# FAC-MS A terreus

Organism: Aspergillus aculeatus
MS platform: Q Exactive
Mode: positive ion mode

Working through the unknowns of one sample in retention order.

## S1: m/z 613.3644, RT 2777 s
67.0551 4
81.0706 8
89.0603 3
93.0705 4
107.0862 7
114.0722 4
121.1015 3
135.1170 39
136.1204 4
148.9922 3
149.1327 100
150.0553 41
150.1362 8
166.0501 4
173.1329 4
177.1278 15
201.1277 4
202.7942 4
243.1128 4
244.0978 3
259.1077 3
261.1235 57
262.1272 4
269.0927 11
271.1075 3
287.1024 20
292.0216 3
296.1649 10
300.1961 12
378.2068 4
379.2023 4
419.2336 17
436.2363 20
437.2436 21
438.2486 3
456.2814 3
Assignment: Small ions: 149.1327 C11H17+, 107.0862 C8H11+, 81.0706 C6H9+.

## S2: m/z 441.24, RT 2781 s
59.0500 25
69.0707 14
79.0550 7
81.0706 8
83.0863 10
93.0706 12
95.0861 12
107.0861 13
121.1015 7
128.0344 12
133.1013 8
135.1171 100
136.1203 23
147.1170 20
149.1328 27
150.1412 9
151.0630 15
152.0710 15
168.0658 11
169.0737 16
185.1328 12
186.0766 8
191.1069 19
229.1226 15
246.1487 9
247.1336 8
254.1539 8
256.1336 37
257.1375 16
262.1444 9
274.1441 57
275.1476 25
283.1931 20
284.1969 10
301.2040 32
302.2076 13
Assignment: Small ions: 149.1328 C11H17+, 147.1170 C11H15+, 133.1013 C10H13+, 128.0344 C5H6NO3+, 121.1015 C9H13+, 107.0861 C8H11+, 95.0861 C7H11+, 93.0706 C7H9+, 83.0863 C6H11+, 81.0706 C6H9+, 79.0550 C6H7+, 69.0707 C5H9+, 59.0500 C3H7O+.

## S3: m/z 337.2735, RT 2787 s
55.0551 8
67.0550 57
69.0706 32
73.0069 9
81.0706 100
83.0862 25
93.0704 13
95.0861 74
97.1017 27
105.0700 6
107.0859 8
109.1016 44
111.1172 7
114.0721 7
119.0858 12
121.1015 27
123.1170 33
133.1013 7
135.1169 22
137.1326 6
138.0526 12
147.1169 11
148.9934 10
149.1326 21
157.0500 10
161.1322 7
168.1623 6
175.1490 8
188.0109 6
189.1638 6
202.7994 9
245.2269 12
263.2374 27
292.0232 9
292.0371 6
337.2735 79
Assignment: Small ions: 149.1326 C11H17+, 147.1169 C11H15+, 137.1326 C10H17+, 133.1013 C10H13+, 123.1170 C9H15+, 121.1015 C9H13+, 119.0858 C9H11+, 111.1172 C8H15+, 109.1016 C8H13+, 107.0859 C8H11+, 105.0700 C8H9+, 97.1017 C7H13+, 95.0861 C7H11+, 93.0704 C7H9+, 83.0862 C6H11+, 81.0706 C6H9+, 69.0706 C5H9+, 67.0550 C5H7+, 55.0551 C4H7+.

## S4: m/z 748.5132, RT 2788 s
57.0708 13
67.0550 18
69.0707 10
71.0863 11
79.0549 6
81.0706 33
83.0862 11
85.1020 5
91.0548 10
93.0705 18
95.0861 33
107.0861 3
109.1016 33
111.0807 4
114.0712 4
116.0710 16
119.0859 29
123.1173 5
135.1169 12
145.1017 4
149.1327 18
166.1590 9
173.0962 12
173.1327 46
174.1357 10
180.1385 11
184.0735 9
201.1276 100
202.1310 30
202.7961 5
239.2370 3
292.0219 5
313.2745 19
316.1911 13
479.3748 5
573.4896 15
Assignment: Small ions: 166.1590 C11H20N+, 149.1327 C11H17+, 123.1173 C9H15+, 119.0859 C9H11+, 116.0710 C5H10NO2+, 109.1016 C8H13+, 95.0861 C7H11+, 93.0705 C7H9+, 91.0548 C7H7+, 85.1020 C6H13+, 83.0862 C6H11+, 81.0706 C6H9+, 79.0549 C6H7+, 71.0863 C5H11+, 69.0707 C5H9+, 67.0550 C5H7+, 57.0708 C4H9+.

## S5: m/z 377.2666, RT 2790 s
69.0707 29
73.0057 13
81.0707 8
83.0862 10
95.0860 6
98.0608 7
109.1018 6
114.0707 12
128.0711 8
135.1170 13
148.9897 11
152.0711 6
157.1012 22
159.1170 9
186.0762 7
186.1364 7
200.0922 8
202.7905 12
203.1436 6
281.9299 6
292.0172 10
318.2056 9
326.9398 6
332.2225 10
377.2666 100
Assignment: Small ions: 159.1170 C12H15+, 157.1012 C12H13+, 152.0711 C8H10NO2+, 128.0711 C6H10NO2+, 109.1018 C8H13+, 98.0608 C5H8NO+, 95.0860 C7H11+, 83.0862 C6H11+, 81.0707 C6H9+, 69.0707 C5H9+.

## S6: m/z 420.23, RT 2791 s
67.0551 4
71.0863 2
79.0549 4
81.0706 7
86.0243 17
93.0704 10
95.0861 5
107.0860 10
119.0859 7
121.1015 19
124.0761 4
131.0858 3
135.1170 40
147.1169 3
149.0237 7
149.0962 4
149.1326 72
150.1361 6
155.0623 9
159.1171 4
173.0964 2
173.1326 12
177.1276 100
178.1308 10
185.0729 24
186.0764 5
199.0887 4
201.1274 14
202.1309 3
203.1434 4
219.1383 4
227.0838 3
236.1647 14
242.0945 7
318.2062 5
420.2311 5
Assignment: Small ions: 149.1326 C11H17+, 121.1015 C9H13+, 119.0859 C9H11+, 107.0860 C8H11+, 93.0704 C7H9+, 86.0243 C3H4NO2+, 81.0706 C6H9+.

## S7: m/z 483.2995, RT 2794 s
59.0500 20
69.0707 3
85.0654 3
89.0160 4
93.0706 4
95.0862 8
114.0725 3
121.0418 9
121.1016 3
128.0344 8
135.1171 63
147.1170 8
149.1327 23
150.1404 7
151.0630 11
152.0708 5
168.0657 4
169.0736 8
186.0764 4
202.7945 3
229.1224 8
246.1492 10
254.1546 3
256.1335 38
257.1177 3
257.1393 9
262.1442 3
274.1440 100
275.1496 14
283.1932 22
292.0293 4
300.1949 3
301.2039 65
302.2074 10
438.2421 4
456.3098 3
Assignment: Small ions: 149.1327 C11H17+, 147.1170 C11H15+, 128.0344 C5H6NO3+, 95.0862 C7H11+, 59.0500 C3H7O+.

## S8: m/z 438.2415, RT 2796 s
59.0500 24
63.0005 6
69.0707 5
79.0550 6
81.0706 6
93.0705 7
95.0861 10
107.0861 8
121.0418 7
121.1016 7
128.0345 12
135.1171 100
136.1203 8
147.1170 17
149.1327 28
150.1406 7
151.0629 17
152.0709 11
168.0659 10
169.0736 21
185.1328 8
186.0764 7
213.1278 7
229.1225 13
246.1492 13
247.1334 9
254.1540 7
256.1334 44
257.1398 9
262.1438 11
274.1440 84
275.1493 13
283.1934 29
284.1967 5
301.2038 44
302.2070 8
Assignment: Small ions: 149.1327 C11H17+, 147.1170 C11H15+, 128.0345 C5H6NO3+, 121.1016 C9H13+, 107.0861 C8H11+, 95.0861 C7H11+, 93.0705 C7H9+, 81.0706 C6H9+, 79.0550 C6H7+, 59.0500 C3H7O+.

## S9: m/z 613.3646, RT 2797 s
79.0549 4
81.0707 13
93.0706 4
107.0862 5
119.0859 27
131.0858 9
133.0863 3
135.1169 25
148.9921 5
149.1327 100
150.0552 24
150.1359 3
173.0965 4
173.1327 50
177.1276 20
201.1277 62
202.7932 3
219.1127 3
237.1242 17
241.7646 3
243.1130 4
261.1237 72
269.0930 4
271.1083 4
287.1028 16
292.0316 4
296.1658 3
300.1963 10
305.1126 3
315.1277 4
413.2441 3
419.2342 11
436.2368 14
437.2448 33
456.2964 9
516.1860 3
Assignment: Small ions: 149.1327 C11H17+, 131.0858 C10H11+, 119.0859 C9H11+, 81.0707 C6H9+.

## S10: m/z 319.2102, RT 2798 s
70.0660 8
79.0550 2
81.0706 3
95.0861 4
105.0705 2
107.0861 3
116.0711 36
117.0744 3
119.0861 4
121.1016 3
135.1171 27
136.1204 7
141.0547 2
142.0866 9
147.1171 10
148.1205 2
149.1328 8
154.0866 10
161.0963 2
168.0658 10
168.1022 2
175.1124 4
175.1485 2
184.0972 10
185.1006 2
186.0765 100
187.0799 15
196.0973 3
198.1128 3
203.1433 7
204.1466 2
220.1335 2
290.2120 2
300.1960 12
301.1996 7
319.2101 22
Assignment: Small ions: 149.1328 C11H17+, 147.1171 C11H15+, 116.0711 C5H10NO2+, 70.0660 C4H8N+.

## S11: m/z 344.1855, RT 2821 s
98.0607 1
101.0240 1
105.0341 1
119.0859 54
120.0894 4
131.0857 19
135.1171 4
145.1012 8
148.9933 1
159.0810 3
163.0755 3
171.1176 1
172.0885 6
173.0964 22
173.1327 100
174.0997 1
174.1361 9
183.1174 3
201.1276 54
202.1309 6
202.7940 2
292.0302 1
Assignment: Small ions: 145.1012 C11H13+, 131.0857 C10H11+, 119.0859 C9H11+.

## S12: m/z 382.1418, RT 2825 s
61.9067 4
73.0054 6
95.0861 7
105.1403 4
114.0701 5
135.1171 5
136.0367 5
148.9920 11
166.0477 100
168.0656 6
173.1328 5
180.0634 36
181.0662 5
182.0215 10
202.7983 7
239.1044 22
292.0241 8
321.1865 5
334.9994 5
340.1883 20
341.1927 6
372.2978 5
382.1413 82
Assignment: Small ions: 95.0861 C7H11+.

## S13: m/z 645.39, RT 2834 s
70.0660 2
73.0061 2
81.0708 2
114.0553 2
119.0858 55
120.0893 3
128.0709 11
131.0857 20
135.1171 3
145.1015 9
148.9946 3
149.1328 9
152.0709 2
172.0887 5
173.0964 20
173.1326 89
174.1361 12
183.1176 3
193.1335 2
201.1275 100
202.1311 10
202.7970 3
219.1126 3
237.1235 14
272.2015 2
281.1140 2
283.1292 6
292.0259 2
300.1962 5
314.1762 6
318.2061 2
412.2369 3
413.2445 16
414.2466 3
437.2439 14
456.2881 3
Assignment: Small ions: 149.1328 C11H17+, 145.1015 C11H13+, 131.0857 C10H11+, 119.0858 C9H11+.

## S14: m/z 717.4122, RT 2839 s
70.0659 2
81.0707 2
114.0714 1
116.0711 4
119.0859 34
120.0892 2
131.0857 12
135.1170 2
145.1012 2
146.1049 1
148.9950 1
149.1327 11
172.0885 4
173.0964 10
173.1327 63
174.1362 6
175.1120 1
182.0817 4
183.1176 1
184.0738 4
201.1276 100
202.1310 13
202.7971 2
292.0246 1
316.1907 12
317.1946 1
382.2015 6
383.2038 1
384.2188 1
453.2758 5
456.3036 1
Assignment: Small ions: 149.1327 C11H17+, 131.0857 C10H11+, 119.0859 C9H11+.

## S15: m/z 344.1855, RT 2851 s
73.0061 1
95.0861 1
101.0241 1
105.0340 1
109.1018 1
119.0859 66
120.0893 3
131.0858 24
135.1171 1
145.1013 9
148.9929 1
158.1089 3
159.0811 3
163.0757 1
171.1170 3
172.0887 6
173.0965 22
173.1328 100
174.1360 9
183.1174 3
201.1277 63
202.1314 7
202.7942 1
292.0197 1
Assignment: Small ions: 145.1013 C11H13+, 131.0858 C10H11+, 119.0859 C9H11+.

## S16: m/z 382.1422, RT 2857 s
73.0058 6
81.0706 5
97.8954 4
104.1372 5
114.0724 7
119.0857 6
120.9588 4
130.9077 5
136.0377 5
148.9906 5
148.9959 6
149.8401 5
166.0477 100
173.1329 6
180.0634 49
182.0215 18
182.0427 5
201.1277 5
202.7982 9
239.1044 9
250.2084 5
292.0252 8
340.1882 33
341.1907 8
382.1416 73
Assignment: Small ions: 119.0857 C9H11+, 81.0706 C6H9+.
